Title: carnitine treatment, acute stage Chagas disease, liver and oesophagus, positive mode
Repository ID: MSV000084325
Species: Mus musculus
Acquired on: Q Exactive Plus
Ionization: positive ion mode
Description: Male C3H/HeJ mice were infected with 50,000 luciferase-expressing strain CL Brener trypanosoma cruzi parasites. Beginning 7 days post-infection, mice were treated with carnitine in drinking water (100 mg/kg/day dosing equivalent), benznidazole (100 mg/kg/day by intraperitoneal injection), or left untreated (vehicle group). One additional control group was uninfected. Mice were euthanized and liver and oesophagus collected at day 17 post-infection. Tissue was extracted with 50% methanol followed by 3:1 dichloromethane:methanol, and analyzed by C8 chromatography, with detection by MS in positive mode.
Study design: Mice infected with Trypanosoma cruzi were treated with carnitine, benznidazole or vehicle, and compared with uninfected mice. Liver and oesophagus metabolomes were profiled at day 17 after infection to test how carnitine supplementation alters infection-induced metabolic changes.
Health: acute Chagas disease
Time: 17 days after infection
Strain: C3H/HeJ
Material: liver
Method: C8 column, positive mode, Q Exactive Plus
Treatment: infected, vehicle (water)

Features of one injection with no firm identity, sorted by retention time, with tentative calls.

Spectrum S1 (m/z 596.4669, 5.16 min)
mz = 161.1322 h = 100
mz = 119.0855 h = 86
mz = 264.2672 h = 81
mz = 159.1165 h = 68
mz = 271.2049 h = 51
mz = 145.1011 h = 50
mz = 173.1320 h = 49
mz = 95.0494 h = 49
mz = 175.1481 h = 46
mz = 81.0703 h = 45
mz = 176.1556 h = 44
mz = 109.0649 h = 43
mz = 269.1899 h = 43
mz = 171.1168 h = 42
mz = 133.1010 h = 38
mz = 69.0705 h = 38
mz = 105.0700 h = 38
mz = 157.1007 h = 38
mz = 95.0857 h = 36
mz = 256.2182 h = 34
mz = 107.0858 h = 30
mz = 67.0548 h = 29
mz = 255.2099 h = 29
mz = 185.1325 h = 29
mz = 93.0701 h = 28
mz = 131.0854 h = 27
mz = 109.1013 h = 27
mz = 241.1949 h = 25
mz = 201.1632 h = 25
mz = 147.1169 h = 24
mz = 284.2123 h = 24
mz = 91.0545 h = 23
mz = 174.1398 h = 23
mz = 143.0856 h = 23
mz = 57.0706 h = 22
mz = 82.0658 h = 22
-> Fragments with one fitting formula: 173.1320 C13H17+, 171.1168 C13H15+, 161.1322 C12H17+, 159.1165 C12H15+, 157.1007 C12H13+, 147.1169 C11H15+, 145.1011 C11H13+, 143.0856 C11H11+, 133.1010 C10H13+, 131.0854 C10H11+, 119.0855 C9H11+, 109.1013 C8H13+, 109.0649 C7H9O+, 107.0858 C8H11+, 105.0700 C8H9+, 95.0857 C7H11+, 95.0494 C6H7O+, 93.0701 C7H9+, 91.0545 C7H7+, 82.0658 C5H8N+, 81.0703 C6H9+, 69.0705 C5H9+, 67.0548 C5H7+, 57.0706 C4H9+.

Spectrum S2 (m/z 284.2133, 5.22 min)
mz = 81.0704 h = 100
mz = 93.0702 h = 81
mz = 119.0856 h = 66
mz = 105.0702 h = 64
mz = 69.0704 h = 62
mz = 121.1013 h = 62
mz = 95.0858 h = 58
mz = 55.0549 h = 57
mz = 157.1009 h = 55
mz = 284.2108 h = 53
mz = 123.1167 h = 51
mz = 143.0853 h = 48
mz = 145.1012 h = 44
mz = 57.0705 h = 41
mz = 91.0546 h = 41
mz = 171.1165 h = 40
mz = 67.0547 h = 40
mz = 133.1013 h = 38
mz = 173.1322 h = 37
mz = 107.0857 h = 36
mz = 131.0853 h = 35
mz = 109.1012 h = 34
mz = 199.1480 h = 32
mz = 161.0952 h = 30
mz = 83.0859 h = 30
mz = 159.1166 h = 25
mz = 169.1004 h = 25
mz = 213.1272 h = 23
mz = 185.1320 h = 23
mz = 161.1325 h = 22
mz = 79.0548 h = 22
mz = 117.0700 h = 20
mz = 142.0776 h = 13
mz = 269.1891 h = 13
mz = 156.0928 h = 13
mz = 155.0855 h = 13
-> Fragments with one fitting formula: 173.1322 C13H17+, 171.1165 C13H15+, 161.1325 C12H17+, 159.1166 C12H15+, 157.1009 C12H13+, 155.0855 C12H11+, 145.1012 C11H13+, 143.0853 C11H11+, 133.1013 C10H13+, 131.0853 C10H11+, 123.1167 C9H15+, 121.1013 C9H13+, 119.0856 C9H11+, 117.0700 C9H9+, 109.1012 C8H13+, 107.0857 C8H11+, 105.0702 C8H9+, 95.0858 C7H11+, 93.0702 C7H9+, 91.0546 C7H7+, 83.0859 C6H11+, 81.0704 C6H9+, 79.0548 C6H7+, 69.0704 C5H9+, 67.0547 C5H7+, 57.0705 C4H9+, 55.0549 C4H7+.

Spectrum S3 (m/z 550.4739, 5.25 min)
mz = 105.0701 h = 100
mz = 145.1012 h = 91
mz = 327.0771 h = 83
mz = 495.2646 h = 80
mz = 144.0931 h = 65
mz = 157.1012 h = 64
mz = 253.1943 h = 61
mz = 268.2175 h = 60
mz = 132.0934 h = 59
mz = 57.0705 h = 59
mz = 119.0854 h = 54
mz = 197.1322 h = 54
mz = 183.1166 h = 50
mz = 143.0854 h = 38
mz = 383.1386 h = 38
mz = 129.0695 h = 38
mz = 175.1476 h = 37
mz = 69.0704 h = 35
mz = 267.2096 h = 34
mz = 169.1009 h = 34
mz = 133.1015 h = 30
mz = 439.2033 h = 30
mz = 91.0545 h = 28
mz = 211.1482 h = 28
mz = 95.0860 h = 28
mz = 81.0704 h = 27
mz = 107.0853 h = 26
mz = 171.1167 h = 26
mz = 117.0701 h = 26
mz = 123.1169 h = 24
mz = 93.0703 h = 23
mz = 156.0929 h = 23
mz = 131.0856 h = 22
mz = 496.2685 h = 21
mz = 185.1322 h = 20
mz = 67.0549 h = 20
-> Fragments with one fitting formula: 171.1167 C13H15+, 169.1009 C13H13+, 157.1012 C12H13+, 145.1012 C11H13+, 143.0854 C11H11+, 133.1015 C10H13+, 131.0856 C10H11+, 129.0695 C10H9+, 123.1169 C9H15+, 119.0854 C9H11+, 117.0701 C9H9+, 107.0853 C8H11+, 105.0701 C8H9+, 95.0860 C7H11+, 93.0703 C7H9+, 91.0545 C7H7+, 81.0704 C6H9+, 69.0704 C5H9+, 67.0549 C5H7+, 57.0705 C4H9+.

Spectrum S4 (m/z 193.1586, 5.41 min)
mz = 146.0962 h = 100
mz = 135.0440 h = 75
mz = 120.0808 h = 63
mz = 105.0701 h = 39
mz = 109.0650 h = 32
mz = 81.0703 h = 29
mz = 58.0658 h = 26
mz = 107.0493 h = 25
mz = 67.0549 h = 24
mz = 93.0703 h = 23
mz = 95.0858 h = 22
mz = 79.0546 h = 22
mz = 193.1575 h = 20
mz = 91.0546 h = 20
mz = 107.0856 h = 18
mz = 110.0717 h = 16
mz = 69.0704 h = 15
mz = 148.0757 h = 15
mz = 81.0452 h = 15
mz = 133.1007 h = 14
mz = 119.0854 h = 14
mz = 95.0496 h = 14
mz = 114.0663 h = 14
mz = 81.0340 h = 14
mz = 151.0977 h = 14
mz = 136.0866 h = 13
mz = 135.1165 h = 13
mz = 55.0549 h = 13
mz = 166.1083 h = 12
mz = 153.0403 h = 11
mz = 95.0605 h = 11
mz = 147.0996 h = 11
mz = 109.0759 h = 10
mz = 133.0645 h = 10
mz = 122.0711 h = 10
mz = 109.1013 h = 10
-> Fragments with one fitting formula: 136.0866 C7H10N3+, 135.1165 C10H15+, 133.1007 C10H13+, 122.0711 C6H8N3+, 120.0808 C8H10N+, 119.0854 C9H11+, 109.1013 C8H13+, 109.0650 C7H9O+, 107.0856 C8H11+, 107.0493 C7H7O+, 105.0701 C8H9+, 95.0858 C7H11+, 95.0496 C6H7O+, 93.0703 C7H9+, 91.0546 C7H7+, 81.0703 C6H9+, 81.0340 C5H5O+, 79.0546 C6H7+, 69.0704 C5H9+, 67.0549 C5H7+, 55.0549 C4H7+.

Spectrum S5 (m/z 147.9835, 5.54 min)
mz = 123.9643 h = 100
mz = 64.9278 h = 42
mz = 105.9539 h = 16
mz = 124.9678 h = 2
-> Reads as inorganic or metal-containing ion.

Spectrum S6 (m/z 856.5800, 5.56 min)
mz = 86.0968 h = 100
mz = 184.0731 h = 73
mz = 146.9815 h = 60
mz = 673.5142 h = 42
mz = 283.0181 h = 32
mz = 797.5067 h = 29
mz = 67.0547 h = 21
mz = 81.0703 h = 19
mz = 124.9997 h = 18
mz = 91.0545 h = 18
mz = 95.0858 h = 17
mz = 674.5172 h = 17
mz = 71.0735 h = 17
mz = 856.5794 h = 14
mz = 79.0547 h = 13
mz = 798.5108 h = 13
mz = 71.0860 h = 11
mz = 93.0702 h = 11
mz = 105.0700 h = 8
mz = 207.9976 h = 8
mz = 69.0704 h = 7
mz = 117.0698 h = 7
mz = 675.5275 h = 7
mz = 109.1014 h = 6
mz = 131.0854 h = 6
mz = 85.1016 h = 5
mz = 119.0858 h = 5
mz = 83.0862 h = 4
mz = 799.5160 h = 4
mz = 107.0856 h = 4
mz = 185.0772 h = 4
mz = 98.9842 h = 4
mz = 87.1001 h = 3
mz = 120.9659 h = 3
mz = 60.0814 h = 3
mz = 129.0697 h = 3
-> Likely formula C48H84NO8P ([M+Na]+, ion C48H84NNaO8P+). Likely class: Glycerophospholipids.
Peak formulas, by exact mass: 67.0547 C5H7+; 69.0704 C5H9+; 71.0860 C5H11+; 79.0547 C6H7+; 81.0703 C6H9+; 83.0862 C6H11+; 85.1016 C6H13+; 86.0968 C5H12N+; 91.0545 C7H7+; 93.0702 C7H9+; 95.0858 C7H11+; 105.0700 C8H9+; 109.1014 C8H13+; 117.0698 C9H9+; 119.0858 C9H11+; 131.0854 C10H11+; 146.9815 C2H5NaO4P+; 207.9976 C3H8NNaO6P+; 797.5067 C45H75NaO8P+ loss of C3H9N; 856.5794 C48H84NNaO8P+ (precursor)

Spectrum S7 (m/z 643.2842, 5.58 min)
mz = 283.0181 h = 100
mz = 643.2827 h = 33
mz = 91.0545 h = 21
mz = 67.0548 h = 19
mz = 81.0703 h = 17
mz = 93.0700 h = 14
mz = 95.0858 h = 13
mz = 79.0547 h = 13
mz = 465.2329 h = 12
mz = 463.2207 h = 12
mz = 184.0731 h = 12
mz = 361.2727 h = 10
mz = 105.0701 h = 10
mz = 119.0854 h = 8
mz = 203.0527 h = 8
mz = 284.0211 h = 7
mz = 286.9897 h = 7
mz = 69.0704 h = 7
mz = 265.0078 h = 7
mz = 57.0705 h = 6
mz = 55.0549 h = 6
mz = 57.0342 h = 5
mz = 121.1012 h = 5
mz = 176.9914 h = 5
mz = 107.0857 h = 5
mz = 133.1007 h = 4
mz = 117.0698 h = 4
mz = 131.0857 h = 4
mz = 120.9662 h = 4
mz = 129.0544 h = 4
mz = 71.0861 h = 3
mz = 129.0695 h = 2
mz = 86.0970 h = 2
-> Likely formula C29H49O12P ([M+Na]+, ion C29H49NaO12P+). Likely class: Glycerophospholipids.
Peak formulas, by exact mass: 55.0549 C4H7+; 57.0342 C3H5O+; 57.0705 C4H9+; 67.0548 C5H7+; 69.0704 C5H9+; 79.0547 C6H7+; 81.0703 C6H9+; 91.0545 C7H7+; 93.0700 C7H9+; 95.0858 C7H11+; 105.0701 C8H9+; 107.0857 C8H11+; 117.0698 C9H9+; 119.0854 C9H11+; 121.1012 C9H13+; 131.0857 C10H11+; 133.1007 C10H13+; 184.0731 C9H12O4+•; 203.0527 C6H12NaO6+; 265.0078 C6H11NaO8P+; 283.0181 C6H13NaO9P+; 463.2207 C23H37NaO6P+; 643.2827 C29H49NaO12P+ (precursor)

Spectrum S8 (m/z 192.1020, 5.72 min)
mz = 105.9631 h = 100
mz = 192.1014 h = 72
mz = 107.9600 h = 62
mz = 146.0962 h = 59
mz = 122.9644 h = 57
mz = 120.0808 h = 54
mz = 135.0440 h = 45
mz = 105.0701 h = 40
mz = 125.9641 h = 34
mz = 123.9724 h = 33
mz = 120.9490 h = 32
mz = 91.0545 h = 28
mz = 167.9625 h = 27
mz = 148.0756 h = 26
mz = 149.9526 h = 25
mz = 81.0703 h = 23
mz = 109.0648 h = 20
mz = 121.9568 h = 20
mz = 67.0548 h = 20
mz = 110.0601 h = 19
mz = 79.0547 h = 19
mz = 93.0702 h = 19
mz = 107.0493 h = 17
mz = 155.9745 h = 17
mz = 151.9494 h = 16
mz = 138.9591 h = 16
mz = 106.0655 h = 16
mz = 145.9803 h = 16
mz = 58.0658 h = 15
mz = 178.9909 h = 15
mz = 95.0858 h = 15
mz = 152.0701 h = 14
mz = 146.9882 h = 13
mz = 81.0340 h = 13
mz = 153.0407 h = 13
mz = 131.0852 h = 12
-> Ion formula C11H14NO2+; adduct and structure open. A better scan would help confirm this.
Peak formulas, by exact mass: 58.0658 C3H8N+; 67.0548 C5H7+; 79.0547 C6H7+; 81.0340 C5H5O+; 81.0703 C6H9+; 91.0545 C7H7+; 93.0702 C7H9+ loss of C4H5NO2; 95.0858 C7H11+ loss of C4H3NO2; 105.0701 C8H9+ loss of C3H5NO2; 106.0655 C7H8N+ loss of C4H6O2; 107.0493 C7H7O+ loss of C4H7NO; 109.0648 C7H9O+ loss of C4H5NO; 110.0601 C6H8NO+ loss of C5H6O; 120.0808 C8H10N+ loss of C3H4O2; 131.0852 C10H11+ loss of CH3NO2; 135.0440 C8H7O2+ loss of C3H7N; 146.0962 C10H12N+ loss of CH2O2; 148.0756 C9H10NO+ loss of C2H4O; 152.0701 C8H10NO2+ loss of C3H4; 192.1014 C11H14NO2+ (precursor)

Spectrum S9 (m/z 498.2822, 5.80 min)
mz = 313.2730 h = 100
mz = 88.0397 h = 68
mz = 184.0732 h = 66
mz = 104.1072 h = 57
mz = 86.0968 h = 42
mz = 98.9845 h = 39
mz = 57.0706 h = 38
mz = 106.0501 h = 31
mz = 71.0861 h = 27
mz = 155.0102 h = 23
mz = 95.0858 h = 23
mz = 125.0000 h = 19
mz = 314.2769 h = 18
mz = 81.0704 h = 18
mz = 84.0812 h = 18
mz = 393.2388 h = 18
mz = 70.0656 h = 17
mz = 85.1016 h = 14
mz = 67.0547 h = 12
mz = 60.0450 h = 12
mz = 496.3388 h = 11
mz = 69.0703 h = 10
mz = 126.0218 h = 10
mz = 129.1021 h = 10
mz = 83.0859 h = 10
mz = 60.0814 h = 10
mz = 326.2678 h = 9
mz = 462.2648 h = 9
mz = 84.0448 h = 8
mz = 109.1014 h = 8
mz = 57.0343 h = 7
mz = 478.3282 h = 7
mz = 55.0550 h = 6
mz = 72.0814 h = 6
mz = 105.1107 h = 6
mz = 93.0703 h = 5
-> Likely the lipid LPS 16:0 (C22H44NO9P, [M+H]+).
Peak formulas, by exact mass: 55.0550 C4H7+; 57.0343 C3H5O+; 57.0706 C4H9+; 60.0450 C2H6NO+; 60.0814 C3H10N+; 67.0547 C5H7+; 69.0703 C5H9+; 70.0656 C4H8N+; 71.0861 C5H11+; 72.0814 C4H10N+; 81.0704 C6H9+; 83.0859 C6H11+; 84.0448 C4H6NO+; 84.0812 C5H10N+; 85.1016 C6H13+; 86.0968 C5H12N+; 88.0397 C3H6NO2+; 93.0703 C7H9+; 95.0858 C7H11+; 98.9845 H4O4P+; 104.1072 C5H14NO+; 106.0501 C3H8NO3+; 109.1014 C8H13+; 125.0000 C2H6O4P+; 155.0102 C3H8O5P+; 184.0732 C5H15NO4P+; 313.2730 C19H37O3+; 393.2388 C19H38O6P+; 462.2648 C22H41NO7P+ loss of 2 H2O

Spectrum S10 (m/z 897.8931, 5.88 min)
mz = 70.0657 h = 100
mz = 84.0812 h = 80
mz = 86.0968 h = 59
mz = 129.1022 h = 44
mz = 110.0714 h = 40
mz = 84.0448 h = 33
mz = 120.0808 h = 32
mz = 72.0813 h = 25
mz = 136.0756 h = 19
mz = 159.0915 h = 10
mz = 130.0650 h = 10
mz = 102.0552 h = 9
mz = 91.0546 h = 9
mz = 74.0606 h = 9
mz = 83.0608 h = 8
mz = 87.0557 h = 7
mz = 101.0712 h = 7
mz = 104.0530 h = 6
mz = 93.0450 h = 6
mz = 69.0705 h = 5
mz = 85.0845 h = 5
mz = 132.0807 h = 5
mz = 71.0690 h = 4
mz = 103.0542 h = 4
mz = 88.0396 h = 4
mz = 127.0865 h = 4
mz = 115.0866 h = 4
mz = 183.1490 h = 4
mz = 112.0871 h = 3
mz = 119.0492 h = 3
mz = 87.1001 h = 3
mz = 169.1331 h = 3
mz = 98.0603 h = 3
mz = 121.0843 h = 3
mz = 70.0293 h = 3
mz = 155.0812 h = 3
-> Fragments with one fitting formula: 159.0915 C10H11N2+, 130.0650 C9H8N+, 120.0808 C8H10N+, 110.0714 C5H8N3+, 102.0552 C4H8NO2+, 101.0712 C4H9N2O+, 93.0450 C5H5N2+, 91.0546 C7H7+, 87.0557 C3H7N2O+, 86.0968 C5H12N+, 84.0812 C5H10N+, 84.0448 C4H6NO+, 83.0608 C4H7N2+, 74.0606 C3H8NO+, 72.0813 C4H10N+, 70.0657 C4H8N+, 69.0705 C5H9+.

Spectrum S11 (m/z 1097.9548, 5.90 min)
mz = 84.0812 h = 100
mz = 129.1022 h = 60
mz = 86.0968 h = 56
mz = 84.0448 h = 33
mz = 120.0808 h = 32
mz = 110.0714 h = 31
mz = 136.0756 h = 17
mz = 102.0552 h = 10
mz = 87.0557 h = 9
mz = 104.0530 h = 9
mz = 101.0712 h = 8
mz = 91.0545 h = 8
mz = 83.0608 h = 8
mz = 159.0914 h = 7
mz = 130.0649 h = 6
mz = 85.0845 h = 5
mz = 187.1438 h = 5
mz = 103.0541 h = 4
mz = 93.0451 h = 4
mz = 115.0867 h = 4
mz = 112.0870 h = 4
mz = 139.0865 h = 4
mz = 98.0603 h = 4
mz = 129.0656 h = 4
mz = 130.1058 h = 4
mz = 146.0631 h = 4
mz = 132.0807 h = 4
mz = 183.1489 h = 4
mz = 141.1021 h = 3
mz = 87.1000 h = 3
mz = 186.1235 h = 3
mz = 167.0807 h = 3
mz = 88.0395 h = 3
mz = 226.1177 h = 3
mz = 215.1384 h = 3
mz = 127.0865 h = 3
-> Fragments with one fitting formula: 159.0914 C10H11N2+, 130.0649 C9H8N+, 120.0808 C8H10N+, 110.0714 C5H8N3+, 102.0552 C4H8NO2+, 101.0712 C4H9N2O+, 91.0545 C7H7+, 87.0557 C3H7N2O+, 86.0968 C5H12N+, 84.0812 C5H10N+, 84.0448 C4H6NO+, 83.0608 C4H7N2+.

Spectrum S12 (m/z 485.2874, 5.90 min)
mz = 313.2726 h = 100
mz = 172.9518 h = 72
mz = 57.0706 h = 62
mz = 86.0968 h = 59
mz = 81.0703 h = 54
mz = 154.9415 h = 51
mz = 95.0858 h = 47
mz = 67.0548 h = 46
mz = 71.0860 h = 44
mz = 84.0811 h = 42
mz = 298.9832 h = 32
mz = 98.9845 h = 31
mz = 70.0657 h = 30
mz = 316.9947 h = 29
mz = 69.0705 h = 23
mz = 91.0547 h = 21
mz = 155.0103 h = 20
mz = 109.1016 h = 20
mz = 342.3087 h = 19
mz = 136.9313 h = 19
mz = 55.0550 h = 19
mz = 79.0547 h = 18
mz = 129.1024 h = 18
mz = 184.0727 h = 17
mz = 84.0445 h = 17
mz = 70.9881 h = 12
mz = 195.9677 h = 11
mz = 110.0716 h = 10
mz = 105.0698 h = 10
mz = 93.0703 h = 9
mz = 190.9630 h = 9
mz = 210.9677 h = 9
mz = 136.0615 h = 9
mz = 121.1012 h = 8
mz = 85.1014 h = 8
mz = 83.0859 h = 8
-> Fragments with one fitting formula: 121.1012 C9H13+, 109.1016 C8H13+, 105.0698 C8H9+, 95.0858 C7H11+, 93.0703 C7H9+, 91.0547 C7H7+, 86.0968 C5H12N+, 85.1014 C6H13+, 84.0811 C5H10N+, 84.0445 C4H6NO+, 83.0859 C6H11+, 81.0703 C6H9+, 79.0547 C6H7+, 71.0860 C5H11+, 70.0657 C4H8N+, 69.0705 C5H9+, 67.0548 C5H7+, 57.0706 C4H9+, 55.0550 C4H7+.

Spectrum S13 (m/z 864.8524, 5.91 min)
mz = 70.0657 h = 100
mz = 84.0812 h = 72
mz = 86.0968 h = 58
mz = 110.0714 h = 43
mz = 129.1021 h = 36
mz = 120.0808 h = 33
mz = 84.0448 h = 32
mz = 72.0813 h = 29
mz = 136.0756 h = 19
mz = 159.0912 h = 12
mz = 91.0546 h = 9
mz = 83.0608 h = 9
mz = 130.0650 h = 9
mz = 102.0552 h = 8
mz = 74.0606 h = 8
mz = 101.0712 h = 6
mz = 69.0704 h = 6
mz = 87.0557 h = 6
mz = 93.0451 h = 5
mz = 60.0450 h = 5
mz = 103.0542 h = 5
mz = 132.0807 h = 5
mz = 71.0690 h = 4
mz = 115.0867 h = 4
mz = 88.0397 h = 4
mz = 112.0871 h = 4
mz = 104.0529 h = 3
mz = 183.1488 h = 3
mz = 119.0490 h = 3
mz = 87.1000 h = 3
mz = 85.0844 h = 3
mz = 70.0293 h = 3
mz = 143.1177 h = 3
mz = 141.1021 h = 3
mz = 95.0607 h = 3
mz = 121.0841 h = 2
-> Fragments with one fitting formula: 159.0912 C10H11N2+, 130.0650 C9H8N+, 120.0808 C8H10N+, 110.0714 C5H8N3+, 102.0552 C4H8NO2+, 101.0712 C4H9N2O+, 93.0451 C5H5N2+, 91.0546 C7H7+, 87.0557 C3H7N2O+, 86.0968 C5H12N+, 84.0812 C5H10N+, 84.0448 C4H6NO+, 83.0608 C4H7N2+, 74.0606 C3H8NO+, 72.0813 C4H10N+, 70.0657 C4H8N+, 69.0704 C5H9+, 60.0450 C2H6NO+.

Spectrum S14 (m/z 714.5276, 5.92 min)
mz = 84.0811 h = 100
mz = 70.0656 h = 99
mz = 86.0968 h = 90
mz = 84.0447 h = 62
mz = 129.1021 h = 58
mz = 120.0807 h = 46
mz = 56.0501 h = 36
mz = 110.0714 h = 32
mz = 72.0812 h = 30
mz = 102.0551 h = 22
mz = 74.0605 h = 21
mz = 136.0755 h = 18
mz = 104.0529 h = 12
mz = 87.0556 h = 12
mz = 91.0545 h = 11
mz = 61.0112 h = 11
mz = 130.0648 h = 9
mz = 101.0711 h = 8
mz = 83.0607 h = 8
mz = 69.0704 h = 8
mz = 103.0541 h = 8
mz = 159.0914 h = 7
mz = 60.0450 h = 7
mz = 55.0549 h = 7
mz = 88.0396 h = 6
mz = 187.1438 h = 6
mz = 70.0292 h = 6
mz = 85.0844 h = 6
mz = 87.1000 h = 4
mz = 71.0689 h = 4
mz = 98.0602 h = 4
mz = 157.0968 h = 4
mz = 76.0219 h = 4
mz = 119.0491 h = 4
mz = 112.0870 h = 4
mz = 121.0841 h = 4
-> Fragments with one fitting formula: 159.0914 C10H11N2+, 130.0648 C9H8N+, 120.0807 C8H10N+, 110.0714 C5H8N3+, 103.0541 C8H7+, 102.0551 C4H8NO2+, 101.0711 C4H9N2O+, 91.0545 C7H7+, 88.0396 C3H6NO2+, 87.0556 C3H7N2O+, 86.0968 C5H12N+, 84.0811 C5H10N+, 84.0447 C4H6NO+, 83.0607 C4H7N2+, 74.0605 C3H8NO+, 72.0812 C4H10N+, 70.0656 C4H8N+, 70.0292 C3H4NO+, 69.0704 C5H9+, 60.0450 C2H6NO+, 56.0501 C3H6N+, 55.0549 C4H7+.

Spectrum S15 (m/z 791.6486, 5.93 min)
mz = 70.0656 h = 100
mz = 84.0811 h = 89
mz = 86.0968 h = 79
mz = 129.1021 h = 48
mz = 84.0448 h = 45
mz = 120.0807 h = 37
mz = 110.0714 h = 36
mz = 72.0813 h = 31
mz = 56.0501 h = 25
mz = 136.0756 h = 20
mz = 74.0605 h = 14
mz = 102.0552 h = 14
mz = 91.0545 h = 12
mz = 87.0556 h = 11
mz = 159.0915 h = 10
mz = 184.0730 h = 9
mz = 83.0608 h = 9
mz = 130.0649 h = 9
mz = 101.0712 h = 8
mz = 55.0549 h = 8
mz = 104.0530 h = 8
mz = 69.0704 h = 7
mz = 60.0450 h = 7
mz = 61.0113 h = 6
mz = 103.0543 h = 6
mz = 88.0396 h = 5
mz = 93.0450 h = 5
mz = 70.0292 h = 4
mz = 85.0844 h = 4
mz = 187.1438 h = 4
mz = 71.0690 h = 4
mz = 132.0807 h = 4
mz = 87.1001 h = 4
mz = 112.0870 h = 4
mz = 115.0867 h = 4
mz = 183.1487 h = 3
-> Fragments with one fitting formula: 159.0915 C10H11N2+, 130.0649 C9H8N+, 120.0807 C8H10N+, 110.0714 C5H8N3+, 103.0543 C8H7+, 102.0552 C4H8NO2+, 101.0712 C4H9N2O+, 93.0450 C5H5N2+, 91.0545 C7H7+, 88.0396 C3H6NO2+, 87.0556 C3H7N2O+, 86.0968 C5H12N+, 84.0811 C5H10N+, 84.0448 C4H6NO+, 83.0608 C4H7N2+, 74.0605 C3H8NO+, 72.0813 C4H10N+, 70.0656 C4H8N+, 69.0704 C5H9+, 60.0450 C2H6NO+, 56.0501 C3H6N+, 55.0549 C4H7+.
